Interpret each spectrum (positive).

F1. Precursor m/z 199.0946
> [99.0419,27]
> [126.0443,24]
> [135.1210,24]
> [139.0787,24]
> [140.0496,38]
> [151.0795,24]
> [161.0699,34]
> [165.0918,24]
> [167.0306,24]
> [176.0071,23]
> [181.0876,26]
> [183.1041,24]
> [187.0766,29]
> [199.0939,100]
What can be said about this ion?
Ion formula C8H16NaO4+; adduct and structure open. This ion alone may not settle the call. Some main peaks are unassigned, so the spectrum may be mixed. Eluted at 83 s.

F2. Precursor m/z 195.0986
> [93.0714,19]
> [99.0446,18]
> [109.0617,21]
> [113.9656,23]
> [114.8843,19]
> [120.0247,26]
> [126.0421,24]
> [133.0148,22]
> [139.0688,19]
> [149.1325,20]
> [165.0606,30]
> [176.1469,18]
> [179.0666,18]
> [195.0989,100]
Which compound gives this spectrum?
Best ion formula, uncertain: C9H16NaO3+. This ion alone may not settle the call. Some main peaks are unassigned, so the spectrum may be mixed. Eluted at 84 s.

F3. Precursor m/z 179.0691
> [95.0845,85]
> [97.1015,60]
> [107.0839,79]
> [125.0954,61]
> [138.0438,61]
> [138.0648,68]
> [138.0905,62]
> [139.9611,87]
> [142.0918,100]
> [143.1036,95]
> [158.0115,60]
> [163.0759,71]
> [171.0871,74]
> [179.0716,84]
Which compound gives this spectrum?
Formula: undetermined. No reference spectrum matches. Eluted at 85 s.

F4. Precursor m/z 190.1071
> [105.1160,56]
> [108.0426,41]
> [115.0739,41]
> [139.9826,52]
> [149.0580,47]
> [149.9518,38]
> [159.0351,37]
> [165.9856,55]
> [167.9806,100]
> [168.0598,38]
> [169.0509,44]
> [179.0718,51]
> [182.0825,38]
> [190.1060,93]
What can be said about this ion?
Best ion formula, uncertain: C8H16NO4+. Some main peaks are unassigned, so the spectrum may be mixed. Eluted at 86 s.

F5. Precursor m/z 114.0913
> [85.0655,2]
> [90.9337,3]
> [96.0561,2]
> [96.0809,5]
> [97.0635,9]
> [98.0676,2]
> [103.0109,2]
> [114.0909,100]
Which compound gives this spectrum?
C6H12NO+; most likely C6H11NO as [M+H]+. No structure assigned. Eluted at 87 s.

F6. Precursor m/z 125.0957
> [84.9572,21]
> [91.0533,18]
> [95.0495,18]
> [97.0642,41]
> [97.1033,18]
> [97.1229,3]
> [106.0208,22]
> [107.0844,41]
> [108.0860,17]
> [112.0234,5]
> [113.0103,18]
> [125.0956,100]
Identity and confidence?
C8H13O+; most likely C8H12O as [M+H]+. No structure assigned. Eluted at 87 s.

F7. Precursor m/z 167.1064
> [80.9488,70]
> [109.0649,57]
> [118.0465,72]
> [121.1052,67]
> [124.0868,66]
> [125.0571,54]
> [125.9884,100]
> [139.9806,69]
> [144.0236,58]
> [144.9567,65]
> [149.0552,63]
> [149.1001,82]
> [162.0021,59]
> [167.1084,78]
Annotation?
Ion formula C10H15O2+; adduct and structure open. Some main peaks are unassigned, so the spectrum may be mixed. Eluted at 88 s.

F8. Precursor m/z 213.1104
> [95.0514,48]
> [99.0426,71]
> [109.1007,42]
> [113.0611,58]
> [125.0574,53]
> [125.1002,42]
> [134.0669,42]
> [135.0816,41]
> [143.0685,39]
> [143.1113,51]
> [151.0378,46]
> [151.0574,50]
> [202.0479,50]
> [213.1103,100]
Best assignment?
Best ion formula, uncertain: C9H18NaO4+. This spectrum alone may not be enough to confirm it. Some main peaks are unassigned, so the spectrum may be mixed. Eluted at 88 s.

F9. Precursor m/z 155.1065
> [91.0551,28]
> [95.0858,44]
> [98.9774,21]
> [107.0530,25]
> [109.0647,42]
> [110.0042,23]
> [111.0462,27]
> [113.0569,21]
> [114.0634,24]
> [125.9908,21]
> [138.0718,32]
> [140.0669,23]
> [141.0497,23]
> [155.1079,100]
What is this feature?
Ion formula C9H15O2+; adduct and structure open. Eluted at 89 s.

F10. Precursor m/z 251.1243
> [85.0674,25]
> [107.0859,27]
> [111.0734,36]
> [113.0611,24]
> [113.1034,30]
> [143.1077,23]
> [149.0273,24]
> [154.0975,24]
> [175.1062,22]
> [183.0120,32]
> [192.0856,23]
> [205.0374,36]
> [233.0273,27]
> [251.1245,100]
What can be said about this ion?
Best ion formula, uncertain: C12H20NaO4+. This scan alone may not settle the call. Some main peaks are unassigned, so the spectrum may be mixed. Eluted at 89 s.

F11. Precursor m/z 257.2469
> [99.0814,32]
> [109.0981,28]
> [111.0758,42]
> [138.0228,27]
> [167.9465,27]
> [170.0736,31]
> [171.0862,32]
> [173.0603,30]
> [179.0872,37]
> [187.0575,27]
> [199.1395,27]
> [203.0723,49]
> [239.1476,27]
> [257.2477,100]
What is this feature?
Best ion formula, uncertain: C16H33O2+. This scan alone may not settle the call. Some main peaks are unassigned, so the spectrum may be mixed. Eluted at 92 s.

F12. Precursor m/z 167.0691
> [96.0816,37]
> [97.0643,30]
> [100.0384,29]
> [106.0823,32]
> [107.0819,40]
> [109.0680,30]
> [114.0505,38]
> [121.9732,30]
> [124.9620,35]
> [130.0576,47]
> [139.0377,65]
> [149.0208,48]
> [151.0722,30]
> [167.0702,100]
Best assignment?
Losses from the precursor: C2H4 to 139.0377. Formula: undetermined. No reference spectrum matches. Eluted at 92 s.

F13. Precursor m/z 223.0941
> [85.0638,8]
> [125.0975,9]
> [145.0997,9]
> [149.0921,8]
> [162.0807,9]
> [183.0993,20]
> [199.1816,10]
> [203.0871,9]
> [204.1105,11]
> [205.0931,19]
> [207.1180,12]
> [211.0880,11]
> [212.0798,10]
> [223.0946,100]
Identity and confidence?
Best ion formula, uncertain: C10H16NaO4+. Eluted at 93 s.

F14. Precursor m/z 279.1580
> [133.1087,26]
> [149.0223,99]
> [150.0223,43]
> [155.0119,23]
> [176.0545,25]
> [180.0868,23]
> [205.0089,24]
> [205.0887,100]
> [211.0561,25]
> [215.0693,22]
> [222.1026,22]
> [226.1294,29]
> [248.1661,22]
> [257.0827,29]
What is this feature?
Ion formula C16H23O4+; adduct and structure open. This scan alone may not settle the call. Some main peaks are unassigned, so the spectrum may be mixed. Eluted at 95 s.

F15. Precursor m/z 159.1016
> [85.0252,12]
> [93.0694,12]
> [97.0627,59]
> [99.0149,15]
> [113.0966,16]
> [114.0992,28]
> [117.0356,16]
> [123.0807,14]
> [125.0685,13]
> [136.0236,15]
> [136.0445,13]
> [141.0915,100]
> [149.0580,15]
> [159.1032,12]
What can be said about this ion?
Ion formula C8H15O3+; adduct and structure open. Some main peaks are unassigned, so the spectrum may be mixed. Eluted at 98 s.

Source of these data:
Listed for the study as a whole: Homo sapiens, environmental samples
Acquired on: maXis
Study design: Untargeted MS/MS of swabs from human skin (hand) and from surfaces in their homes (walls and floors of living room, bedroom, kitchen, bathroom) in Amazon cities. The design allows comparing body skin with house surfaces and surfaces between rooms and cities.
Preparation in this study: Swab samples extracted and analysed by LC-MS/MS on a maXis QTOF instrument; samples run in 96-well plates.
Material: house floor surface
Dataset: Amazon skin and environmental samples
